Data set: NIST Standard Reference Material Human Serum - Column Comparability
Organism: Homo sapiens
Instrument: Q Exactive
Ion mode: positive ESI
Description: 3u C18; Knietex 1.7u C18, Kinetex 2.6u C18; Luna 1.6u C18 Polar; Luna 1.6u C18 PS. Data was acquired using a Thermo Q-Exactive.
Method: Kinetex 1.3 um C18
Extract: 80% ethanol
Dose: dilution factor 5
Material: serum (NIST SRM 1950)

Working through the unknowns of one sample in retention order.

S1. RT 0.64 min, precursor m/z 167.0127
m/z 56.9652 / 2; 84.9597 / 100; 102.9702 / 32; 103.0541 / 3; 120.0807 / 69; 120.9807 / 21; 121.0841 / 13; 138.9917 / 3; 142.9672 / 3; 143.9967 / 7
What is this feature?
Likely calcium adduct ion: CaC5H7N2O2+. Estimated probability 0.86.

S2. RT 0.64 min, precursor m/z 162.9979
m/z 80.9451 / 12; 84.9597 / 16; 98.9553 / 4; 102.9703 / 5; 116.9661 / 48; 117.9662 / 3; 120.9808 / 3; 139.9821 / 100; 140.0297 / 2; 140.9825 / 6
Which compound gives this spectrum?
Likely inorganic or metal-containing ion. Estimated probability 0.80.

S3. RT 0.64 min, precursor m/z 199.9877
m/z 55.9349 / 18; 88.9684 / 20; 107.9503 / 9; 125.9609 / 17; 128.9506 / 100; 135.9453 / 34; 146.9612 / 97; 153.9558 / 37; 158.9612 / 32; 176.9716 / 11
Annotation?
Likely inorganic or metal-containing ion. Estimated probability 0.80.

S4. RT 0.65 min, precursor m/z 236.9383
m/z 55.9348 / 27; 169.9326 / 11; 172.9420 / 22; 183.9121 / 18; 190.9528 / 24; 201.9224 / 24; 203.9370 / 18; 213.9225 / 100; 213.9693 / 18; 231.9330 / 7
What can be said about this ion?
Likely inorganic or metal-containing ion. Estimated probability 0.80.

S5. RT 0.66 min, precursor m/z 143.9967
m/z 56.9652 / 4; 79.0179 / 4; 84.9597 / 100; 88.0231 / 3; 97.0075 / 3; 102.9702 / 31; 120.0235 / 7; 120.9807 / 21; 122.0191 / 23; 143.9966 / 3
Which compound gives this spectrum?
Likely inorganic or metal-containing ion. Estimated probability 0.80.

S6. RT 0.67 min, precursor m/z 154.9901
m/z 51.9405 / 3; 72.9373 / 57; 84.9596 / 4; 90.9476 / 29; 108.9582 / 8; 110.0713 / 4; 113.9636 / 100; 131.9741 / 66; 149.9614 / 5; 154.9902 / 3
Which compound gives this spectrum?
Likely inorganic or metal-containing ion. Estimated probability 0.80.

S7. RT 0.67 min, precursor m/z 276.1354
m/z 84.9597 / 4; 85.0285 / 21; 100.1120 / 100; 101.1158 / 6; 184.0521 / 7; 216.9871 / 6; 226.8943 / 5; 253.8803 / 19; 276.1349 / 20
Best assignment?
Ion formula probably C14H18N3O3+. Possibly formed in the source. Estimated probability 0.65.
Peak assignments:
85.0285 C4H5O2+
100.1120 C6H14N+
276.1349 precursor

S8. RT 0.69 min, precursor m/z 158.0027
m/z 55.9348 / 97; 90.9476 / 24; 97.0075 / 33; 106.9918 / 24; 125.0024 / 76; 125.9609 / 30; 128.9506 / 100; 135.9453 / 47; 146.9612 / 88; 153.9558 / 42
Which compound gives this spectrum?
Likely inorganic or metal-containing ion. Estimated probability 0.80.

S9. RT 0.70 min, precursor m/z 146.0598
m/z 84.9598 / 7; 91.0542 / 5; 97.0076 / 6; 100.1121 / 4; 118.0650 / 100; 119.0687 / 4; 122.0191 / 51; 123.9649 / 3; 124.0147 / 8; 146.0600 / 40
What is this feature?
The ion is C9H8NO+. This scan alone may not settle the call. Estimated probability 0.98.
Peak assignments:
91.0542 C7H7+ (loss of C2HNO)
118.0650 C8H8N+ (loss of CO)
146.0600 precursor

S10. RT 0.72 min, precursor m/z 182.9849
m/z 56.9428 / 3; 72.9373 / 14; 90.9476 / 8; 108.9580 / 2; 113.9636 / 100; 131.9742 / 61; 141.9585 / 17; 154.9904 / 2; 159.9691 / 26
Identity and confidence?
Likely inorganic or metal-containing ion. Estimated probability 0.80.

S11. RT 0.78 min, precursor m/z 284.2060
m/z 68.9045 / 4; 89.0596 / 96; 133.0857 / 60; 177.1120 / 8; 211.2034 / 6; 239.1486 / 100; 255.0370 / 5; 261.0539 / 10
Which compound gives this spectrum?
Tentatively 3,6,9,12,15-Pentaoxaheptadecan-1-ol, CCOCCOCCOCCOCCOCCO (C12H26O6, [M+NH4]+). Estimated probability 0.54.
Ranked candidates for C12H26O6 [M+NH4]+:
3,6,9,12,15-Pentaoxaheptadecan-1-ol, CCOCCOCCOCCOCCOCCO, p=0.54
not listed, p=0.46
Peak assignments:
89.0596 C4H9O2+
133.0857 C6H13O3+
239.1486 C10H23O6+ (loss of C2H7N)

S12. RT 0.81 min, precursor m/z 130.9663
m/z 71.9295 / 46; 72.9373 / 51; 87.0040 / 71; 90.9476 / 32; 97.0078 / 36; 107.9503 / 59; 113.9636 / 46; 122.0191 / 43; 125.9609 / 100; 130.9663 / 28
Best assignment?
Likely iron adduct ion: FeC2H5NO2+. Estimated probability 0.97.

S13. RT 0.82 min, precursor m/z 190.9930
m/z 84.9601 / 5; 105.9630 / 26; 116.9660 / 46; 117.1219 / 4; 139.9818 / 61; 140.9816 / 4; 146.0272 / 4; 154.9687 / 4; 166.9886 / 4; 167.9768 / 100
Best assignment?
Likely inorganic or metal-containing ion. Estimated probability 0.80.

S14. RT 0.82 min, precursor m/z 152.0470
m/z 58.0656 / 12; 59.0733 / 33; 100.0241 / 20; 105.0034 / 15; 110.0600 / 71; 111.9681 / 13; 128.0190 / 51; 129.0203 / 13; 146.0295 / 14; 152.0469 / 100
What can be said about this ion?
Unassigned.

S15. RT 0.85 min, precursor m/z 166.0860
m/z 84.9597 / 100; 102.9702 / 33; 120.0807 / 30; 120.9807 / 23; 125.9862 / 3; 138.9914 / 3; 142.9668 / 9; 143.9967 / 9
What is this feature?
The ion is C9H12NO2+. Some main peaks are unassigned, so the spectrum may be mixed.
